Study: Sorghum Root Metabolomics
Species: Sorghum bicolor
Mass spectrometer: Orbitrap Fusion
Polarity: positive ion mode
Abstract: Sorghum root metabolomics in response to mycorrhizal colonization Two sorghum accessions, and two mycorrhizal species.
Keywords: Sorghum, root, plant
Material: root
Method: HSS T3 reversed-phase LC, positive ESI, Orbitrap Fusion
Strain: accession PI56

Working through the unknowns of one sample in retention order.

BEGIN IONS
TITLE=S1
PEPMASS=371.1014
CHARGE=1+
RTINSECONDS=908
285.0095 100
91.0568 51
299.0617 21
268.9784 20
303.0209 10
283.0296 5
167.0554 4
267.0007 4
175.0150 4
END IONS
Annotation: Reads as siloxane background ion. (p = 0.95)

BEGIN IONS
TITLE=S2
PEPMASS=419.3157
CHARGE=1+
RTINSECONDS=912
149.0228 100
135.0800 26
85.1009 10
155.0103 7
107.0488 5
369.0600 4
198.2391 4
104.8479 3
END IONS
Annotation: Likely Diisononyl phthalate, CC(C)CCCCCCOC(=O)c1ccccc1C(=O)OCCCCCCC(C)C or a close isomer (C26H42O4, [M+H]+). (p = 0.75).
Peaks:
- m/z 149.0228 C8H5O3+
- m/z 135.0800 C9H11O+
- m/z 107.0488 C7H7O+
- m/z 85.1009 C6H13+
Candidates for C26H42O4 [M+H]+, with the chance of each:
- Diisononyl phthalate, CC(C)CCCCCCOC(=O)c1ccccc1C(=O)OCCCCCCC(C)C (0.75)
- Dinonyl phthalate, CCCCCCCCCOC(=O)c1ccccc1C(=O)OCCCCCCCCC (0.05)
- Octyl decyl phthalate, CCCCCCCCCCOC(=O)c1ccccc1C(=O)OCCCCCCCC (0.03)
- something else (0.17)

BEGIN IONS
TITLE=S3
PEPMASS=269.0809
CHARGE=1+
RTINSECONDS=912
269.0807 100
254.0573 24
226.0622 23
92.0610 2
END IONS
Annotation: Likely formula C16H12O4 ([M+H]+, ion C16H13O4+). (p = 0.87).
Peaks:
- m/z 269.0807 C16H13O4+ (precursor)
- m/z 254.0573 C15H10O4+•
- m/z 226.0622 C14H10O3+•
Candidates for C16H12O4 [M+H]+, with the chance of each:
- Tectochrysin, COc1cc(O)c2c(=O)cc(-c3ccccc3)oc2c1 (0.30)
- something else (0.70)

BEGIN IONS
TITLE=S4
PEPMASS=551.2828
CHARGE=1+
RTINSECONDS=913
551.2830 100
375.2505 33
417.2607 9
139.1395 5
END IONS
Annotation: Best ion formula, uncertain: C27H44NaO10+.

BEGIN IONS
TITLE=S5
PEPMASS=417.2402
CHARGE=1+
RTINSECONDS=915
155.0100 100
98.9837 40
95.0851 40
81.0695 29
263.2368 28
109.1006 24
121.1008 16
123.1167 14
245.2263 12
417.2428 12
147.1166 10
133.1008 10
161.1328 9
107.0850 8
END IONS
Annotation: Best ion formula, uncertain: C21H38O6P+. (p = 0.64).
Peaks:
- m/z 417.2428 C21H38O6P+ (precursor)
- m/z 263.2368 C18H31O+
- m/z 245.2263 C18H29+
- m/z 161.1328 C12H17+
- m/z 155.0100 C3H8O5P+
- m/z 147.1166 C11H15+
- m/z 133.1008 C10H13+
- m/z 123.1167 C9H15+
- m/z 121.1008 C9H13+
- m/z 109.1006 C8H13+
- m/z 107.0850 C8H11+
- m/z 98.9837 H4O4P+
- m/z 95.0851 C7H11+
- m/z 81.0695 C6H9+
Candidates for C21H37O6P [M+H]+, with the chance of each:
- CPA(18:2(9Z,12Z)/0:0), CCCCCC=CCC=CCCCCCCCC(=O)OCC1COP(=O)(O)O1 (0.43)
- something else (0.57)

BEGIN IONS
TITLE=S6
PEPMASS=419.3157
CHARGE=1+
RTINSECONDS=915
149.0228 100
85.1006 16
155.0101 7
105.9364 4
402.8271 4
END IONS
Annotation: Likely formula C26H42O4 ([M+H]+, ion C26H43O4+). Likely class: Benzene and substituted derivatives. (p = 0.77).
Peaks:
- m/z 149.0228 C8H5O3+
- m/z 85.1006 C6H13+
Candidates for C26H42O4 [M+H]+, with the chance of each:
- Diisononyl phthalate, CC(C)CCCCCCOC(=O)c1ccccc1C(=O)OCCCCCCC(C)C (0.30)
- Dinonyl phthalate, CCCCCCCCCOC(=O)c1ccccc1C(=O)OCCCCCCCCC (0.06)
- Octyl decyl phthalate, CCCCCCCCCCOC(=O)c1ccccc1C(=O)OCCCCCCCC (0.06)
- something else (0.58)

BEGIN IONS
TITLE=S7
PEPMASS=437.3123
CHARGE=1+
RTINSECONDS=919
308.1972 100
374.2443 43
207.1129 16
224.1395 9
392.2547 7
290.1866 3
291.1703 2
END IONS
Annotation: Formula candidates: C23H41N4O4+, score 0.22. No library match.

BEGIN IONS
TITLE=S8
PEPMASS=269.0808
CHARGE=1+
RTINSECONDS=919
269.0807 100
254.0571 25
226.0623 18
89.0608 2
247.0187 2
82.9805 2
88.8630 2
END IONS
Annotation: Likely formula C16H12O4 ([M+H]+, ion C16H13O4+). (p = 0.87).
Peaks:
- m/z 269.0807 C16H13O4+ (precursor)
- m/z 254.0571 C15H10O4+•
- m/z 226.0623 C14H10O3+•
Candidates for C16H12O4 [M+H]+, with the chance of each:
- Trigraecum, COc1cc2c(=O)cc(-c3ccccc3)oc2cc1O (0.09)
- Tectochrysin, COc1cc(O)c2c(=O)cc(-c3ccccc3)oc2c1 (0.05)
- something else (0.86)
